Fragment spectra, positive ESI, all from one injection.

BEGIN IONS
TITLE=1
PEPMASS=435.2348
205.087 100 C12H13O3+
297.182 59 C20H25O2+
231.098 31
357.204 25 C22H29O4+ (C2H6O3 lost)
161.098 24 C11H13O+
95.087 22
206.084 20
315.196 20 C20H27O3+
229.129 19
245.117 17 C15H17O3+
END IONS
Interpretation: Likely formula C24H34O7 ([M+H]+, ion C24H35O7+). Class: Prenol lipids. A better scan would help confirm this. (p = 0.89). tR 790 s.

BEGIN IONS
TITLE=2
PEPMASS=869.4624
435.239 100 C24H35O7+
357.206 84 C22H29O4+
417.227 71 C24H33O6+
247.096 40 C14H15O4+
399.217 32 C24H31O5+
436.242 26
358.208 18
418.229 16
339.195 12 C22H27O3+
400.224 9
END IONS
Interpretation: Ion formula probably C48H69O14+. Another ion of the same compound would help confirm this. (p = 0.83). tR 793 s.

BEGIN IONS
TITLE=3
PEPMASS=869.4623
435.239 100 C24H35O7+
357.207 84
417.227 66 C24H33O6+
247.098 37 C14H15O4+
399.218 34
436.242 28
418.231 17
358.211 16
400.222 10
339.196 10 C22H27O3+
END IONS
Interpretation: Ion formula probably C48H69O14+. Another ion of the same compound would help confirm this. (p = 0.79). tR 793 s.

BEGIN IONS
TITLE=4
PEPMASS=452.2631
297.184 100
205.087 78 C12H13O3+
247.094 50 C14H15O4+
357.206 32 C22H29O4+ (C2H9NO3 lost)
315.195 28 C20H27O3+
298.183 24 C12H28NO7+
231.100 23 C14H15O3+
161.100 21
399.212 19 C24H31O5+ (2 H2O + NH3 lost)
271.204 17 C19H27O+
END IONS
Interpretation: Ion formula probably C24H38NO7+. Another ion of the same compound would help confirm this. (p = 0.87). tR 794 s.

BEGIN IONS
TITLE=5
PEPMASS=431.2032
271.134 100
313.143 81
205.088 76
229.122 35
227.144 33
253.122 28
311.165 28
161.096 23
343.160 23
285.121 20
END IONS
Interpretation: Reads as calcium adduct ion (CaC16H39O8S+). (p = 0.65). tR 795 s.

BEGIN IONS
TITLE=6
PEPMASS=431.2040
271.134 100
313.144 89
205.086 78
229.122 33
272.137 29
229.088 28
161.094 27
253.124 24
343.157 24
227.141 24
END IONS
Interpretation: Reads as calcium adduct ion (CaC16H39O8S+). (p = 0.65). tR 795 s.

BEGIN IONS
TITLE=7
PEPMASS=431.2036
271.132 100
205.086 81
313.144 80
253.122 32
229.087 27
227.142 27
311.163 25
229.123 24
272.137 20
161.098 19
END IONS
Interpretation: Reads as calcium adduct ion (CaC16H39O8S+). (p = 0.65). tR 802 s.

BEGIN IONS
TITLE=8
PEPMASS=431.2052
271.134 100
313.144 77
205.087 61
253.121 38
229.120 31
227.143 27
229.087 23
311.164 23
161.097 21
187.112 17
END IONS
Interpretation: Reads as calcium adduct ion (CaC16H39O8S+). (p = 0.65). tR 803 s.

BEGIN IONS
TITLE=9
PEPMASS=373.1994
243.101 100 C15H15O3+
313.181 89 C20H25O3+ (C2H4O2 lost)
355.191 76 C22H27O4+ (H2O lost)
285.112 69 C17H17O4+ (C5H12O lost)
257.114 23 C16H17O3+
239.107 22 C16H15O2+
314.182 21
356.188 18
231.110 18
244.107 15
END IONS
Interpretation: Ion formula probably C22H29O5+. (p = 0.79). tR 811 s.

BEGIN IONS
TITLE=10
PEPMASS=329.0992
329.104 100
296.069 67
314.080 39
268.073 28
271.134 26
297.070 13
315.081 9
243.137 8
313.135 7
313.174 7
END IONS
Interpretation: Likely formula C18H16O6 ([M+H]+, ion C18H17O6+). (p = 0.83). tR 811 s.
Candidates for C18H16O6 [M+H]+, with the chance of each: Alnustin, COc1cc2oc(-c3ccccc3)c(OC)c(=O)c2c(O)c1OC 9%; COc1cc(-c2cc(=O)oc3cc(O)ccc23)cc(OC)c1OC 4%; something else 87%

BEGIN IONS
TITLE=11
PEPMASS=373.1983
257.118 100 C16H17O3+
239.108 60 C16H15O2+
299.129 28 C18H19O4+ (C4H10O lost)
171.080 25 C12H11O+
313.178 17 C20H25O3+ (C2H4O2 lost)
258.119 16
355.188 14 C22H27O4+ (H2O lost)
243.106 12
295.167 12 C20H23O2+ (C2H6O3 lost)
240.112 11
END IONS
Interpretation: Ion formula probably C22H29O5+. A better scan would help confirm this. (p = 0.72). tR 823 s.

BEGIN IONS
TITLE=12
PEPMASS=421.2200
219.101 100 C13H15O3+
311.165 73 C20H23O3+
283.170 63 C19H23O2+
343.190 44 C21H27O4+ (C2H6O3 lost)
329.178 32
245.116 27 C15H17O3+
361.204 25 C21H29O5+ (C2H4O2 lost)
205.089 22
187.075 21 C12H11O2+
220.107 21
END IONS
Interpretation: Likely formula C23H32O7 ([M+H]+, ion C23H33O7+). (p = 0.71). tR 824 s.
Candidates for C23H32O7 [M+H]+, with the chance of each: COC(=O)c1cc(O)c2c(c1)C(C(CCCC(C)C(=O)O)COC(C)=O)CCC2C (in silico) 10%; something else 90%

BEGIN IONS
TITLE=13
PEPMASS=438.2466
219.101 100 C13H15O3+
311.162 96 C20H23O3+
343.191 90 C21H27O4+ (C2H9NO3 lost)
329.171 63 C20H25O4+
283.165 60
361.202 51 C21H29O5+ (C2H7NO2 lost)
315.196 34 C20H27O3+
205.084 33 C12H13O3+
220.105 22
362.202 19
END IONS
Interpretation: Ion formula probably C23H36NO7+. Another ion of the same compound would help confirm this. (p = 0.88). tR 825 s.

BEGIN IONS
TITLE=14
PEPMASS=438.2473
219.102 100 C13H15O3+
311.164 89 C20H23O3+
343.191 83 C21H27O4+ (C2H9NO3 lost)
329.177 65 C20H25O4+
361.197 63 C21H29O5+ (C2H7NO2 lost)
283.174 59 C12H27O7+
315.198 41 C20H27O3+
205.088 37
301.182 27 C19H25O3+
245.118 25 C15H17O3+
END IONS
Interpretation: Ion formula probably C23H36NO7+. Another ion of the same compound would help confirm this. (p = 0.86). tR 825 s.

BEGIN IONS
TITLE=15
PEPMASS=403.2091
219.102 100 C13H15O3+
187.075 46 C12H11O2+
283.171 45 C19H23O2+
227.142 33 C16H19O+
311.168 27
205.087 23 C12H13O3+
227.104 20
301.180 15 C19H25O3+
213.089 14 C14H13O2+
173.060 14 C11H9O2+
END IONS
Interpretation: Ion formula probably C23H31O6+. (p = 0.65). tR 825 s.

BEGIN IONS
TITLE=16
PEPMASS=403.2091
219.104 100 C13H15O3+
283.171 53 C19H23O2+
187.076 51 C12H11O2+
227.139 44
311.163 30 C20H23O3+ (C3H8O3 lost)
205.087 27 C12H13O3+
220.103 22
213.093 20 C14H13O2+
329.179 20
173.060 20 C11H9O2+
END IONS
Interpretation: Ion formula probably C23H31O6+. (p = 0.65). tR 826 s.

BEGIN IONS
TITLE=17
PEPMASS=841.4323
421.224 100 C23H33O7+
403.212 75
422.226 33
361.204 32 C21H29O5+
404.217 19
343.190 11 C21H27O4+
375.220 7 C22H31O5+
315.196 6 C20H27O3+
311.161 5 C20H23O3+
362.205 5
END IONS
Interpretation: Ion formula probably C46H65O14+. Another ion of the same compound would help confirm this. (p = 0.77). tR 826 s.

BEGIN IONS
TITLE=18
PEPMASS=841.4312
421.223 100 C23H33O7+
403.211 77 C23H31O6+
361.201 30 C21H29O5+
422.227 28
404.215 17
343.191 14 C21H27O4+
375.216 7 C22H31O5+
362.205 7
315.195 4 C20H27O3+
219.099 4 C13H15O3+
END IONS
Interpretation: Ion formula probably C46H65O14+. Another ion of the same compound would help confirm this. (p = 0.77). tR 827 s.

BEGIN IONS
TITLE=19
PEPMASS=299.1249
239.107 100 C16H15O2+ (C2H4O2 lost)
240.113 18
196.087 11
211.111 10 C15H15O+ (C3H4O3 lost)
181.064 9 C13H9O+
168.090 8
111.118 4
145.063 4 C10H9O+
194.110 4
224.078 4
END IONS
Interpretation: Ion formula probably C18H19O4+. (p = 0.56). tR 830 s.

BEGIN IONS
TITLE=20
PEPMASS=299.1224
239.106 100 C16H15O2+ (C2H4O2 lost)
196.089 16
240.110 12
211.112 11 C15H15O+ (C3H4O3 lost)
168.091 7
181.067 5 C13H9O+
155.087 4
183.116 4 C14H15+
212.111 3
299.125 3 C18H19O4+ precursor
END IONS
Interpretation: Ion formula probably C18H19O4+. (p = 0.56). tR 844 s.

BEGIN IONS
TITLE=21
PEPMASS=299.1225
239.107 100 C16H15O2+ (C2H4O2 lost)
240.111 26
211.109 19
196.090 12
155.084 9 C12H11+
193.100 8 C15H13+
182.074 8
169.064 6 C12H9O+
181.065 6 C13H9O+
153.067 4
END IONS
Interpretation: Ion formula probably C18H19O4+. (p = 0.56). tR 847 s.

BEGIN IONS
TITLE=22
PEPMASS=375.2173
205.086 100 C12H13O3+
239.109 32
257.115 31 C16H17O3+
357.209 23 C22H29O4+ (H2O lost)
231.098 21
297.186 20 C20H25O2+ (C2H6O3 lost)
161.098 18 C11H13O+
206.087 17
300.134 16
171.082 16 C12H11O+
END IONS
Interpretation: Ion formula probably C22H31O5+. (p = 0.82). tR 851 s.
Candidates for C22H30O5 [M+H]+, with the chance of each: 7-acetylhorminone, CC(=O)OC1CC2C(C)(C)CCCC2(C)C2=C1C(O)=C(C(C)C)C(=O)C2=O 14%; something else 86%

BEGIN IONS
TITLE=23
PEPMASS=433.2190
295.170 100 C20H23O2+
225.128 54 C16H17O+
313.178 28 C20H25O3+
296.172 19
189.094 16
239.113 16 C9H19O7+
253.153 14
191.065 14
197.094 14
227.112 13 C8H19O7+
END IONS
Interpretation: Ion formula probably C24H33O7+. Another ion of the same compound would help confirm this. (p = 0.76). tR 861 s.

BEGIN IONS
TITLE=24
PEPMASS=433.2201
295.170 100 C20H23O2+
225.129 65 C16H17O+
313.181 25 C20H25O3+
226.130 22
267.175 19 C19H23O+
239.105 19 C16H15O2+
355.190 17 C22H27O4+ (C2H6O3 lost)
253.131 16
296.179 15
191.070 15 C11H11O3+
END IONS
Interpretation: Ion formula probably C24H33O7+. Another ion of the same compound would help confirm this. (p = 0.79). tR 862 s.

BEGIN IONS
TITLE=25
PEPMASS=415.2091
225.127 100 C16H17O+
295.168 45 C20H23O2+
197.099 33
211.113 31 C15H15O+
239.109 28 C16H15O2+
253.159 26 C18H21O+
253.126 23
183.080 23 C13H11O+
226.130 18
241.118 18
END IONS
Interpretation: Ion formula probably C24H31O6+. (p = 0.81). tR 862 s.

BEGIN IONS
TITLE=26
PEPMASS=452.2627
297.185 100
357.207 69 C22H29O4+ (C2H9NO3 lost)
375.219 44 C22H31O5+ (C2H7NO2 lost)
315.195 42 C20H27O3+
205.088 27
298.187 22
417.233 17
227.143 16 C16H19O+
358.207 15
241.153 15
END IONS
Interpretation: Ion formula probably C24H38NO7+. (p = 0.77). tR 868 s.

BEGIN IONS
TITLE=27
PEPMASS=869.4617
417.228 100
435.239 54 C24H35O7+
418.231 27
436.241 13
357.204 6 C22H29O4+
375.217 6 C22H31O5+
419.236 4
297.187 3
437.238 2
END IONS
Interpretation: Ion formula probably C48H69O14+. Another ion of the same compound would help confirm this. (p = 0.70). tR 869 s.

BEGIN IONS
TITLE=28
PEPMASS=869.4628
417.228 100
435.239 56 C24H35O7+
418.232 25
436.241 15
357.207 8 C22H29O4+
375.214 4
419.235 3
358.207 2
END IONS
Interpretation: Ion formula probably C48H69O14+. Another ion of the same compound would help confirm this. (p = 0.87). tR 869 s.

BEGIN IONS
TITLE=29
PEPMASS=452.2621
297.185 100
357.209 65 C22H29O4+ (C2H9NO3 lost)
375.218 37 C22H31O5+ (C2H7NO2 lost)
205.087 27 C12H13O3+
298.189 25
315.194 25 C20H27O3+
417.226 18 C24H33O6+ (H2O + NH3 lost)
227.140 14 C16H19O+
241.124 13 C16H17O2+
358.213 13
END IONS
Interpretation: Likely formula C24H34O7 ([M+NH4]+, ion C24H38NO7+). (p = 0.76). tR 869 s.

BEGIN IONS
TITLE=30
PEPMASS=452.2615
297.186 100
357.206 65 C22H29O4+ (C2H9NO3 lost)
315.195 41 C20H27O3+
375.217 39 C22H31O5+ (C2H7NO2 lost)
205.087 33 C12H13O3+
358.210 27
298.188 23
417.227 19 C24H33O6+ (H2O + NH3 lost)
241.157 14 C17H21O+
255.172 11 C18H23O+
END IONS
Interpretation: Likely formula C24H34O7 ([M+NH4]+, ion C24H38NO7+). (p = 0.76). tR 870 s.

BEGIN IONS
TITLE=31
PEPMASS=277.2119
93.071 100 C7H9+
79.055 51 C6H7+
81.069 42 C6H9+
107.087 37 C8H11+
121.101 31 C9H13+
135.116 30
95.086 21 C7H11+
105.068 17
67.054 16 C5H7+
91.057 16
END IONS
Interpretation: Ion formula probably C16H30NaO2+. A better scan would help confirm this. (p = 0.62). tR 884 s.

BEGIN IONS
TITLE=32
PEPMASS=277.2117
93.070 100 C7H9+
79.054 62
121.102 43 C9H13+
107.088 37
81.071 36 C6H9+
135.116 31
105.069 23
91.055 23 C7H7+
95.086 21 C7H11+
77.039 21 C6H5+
END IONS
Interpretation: Ion formula probably C16H30NaO2+. A better scan would help confirm this. (p = 0.64). tR 884 s.

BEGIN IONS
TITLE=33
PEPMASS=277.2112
93.070 100 C7H9+
79.054 56 C6H7+
107.086 38 C8H11+
121.102 35 C9H13+
95.086 24 C7H11+
135.116 23
81.071 23 C6H9+
91.054 19 C7H7+
69.069 16 C5H9+
67.054 15 C5H7+
END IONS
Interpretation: Ion formula probably C16H30NaO2+. A better scan would help confirm this. (p = 0.67). tR 885 s.

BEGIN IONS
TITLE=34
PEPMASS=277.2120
93.070 100 C7H9+
79.054 72 C6H7+
107.087 53 C8H11+
121.101 35 C9H13+
135.118 19 C10H15+
67.054 19 C5H7+
91.055 18 C7H7+
77.038 18 C6H5+
81.072 17
95.086 16 C7H11+
END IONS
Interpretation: Ion formula probably C16H30NaO2+. A better scan would help confirm this. (p = 0.67). tR 886 s.

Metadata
Organism: Eremophila glabra
Acquired on: micrOTOF-Q II
Study design: Leaf extracts of 291 species and subspecies of the plant tribe Myoporeae, mainly Eremophila, were profiled by untargeted LC-MS/MS to build a molecular network of chemical diversity. Samples are grouped by phylogenetic clade, leaf traits, pollination, distribution and traditional use. Pooled QC samples are included.
This injection: phylogenetic clade: h14; setting: eremean; material: leaf extract
Study: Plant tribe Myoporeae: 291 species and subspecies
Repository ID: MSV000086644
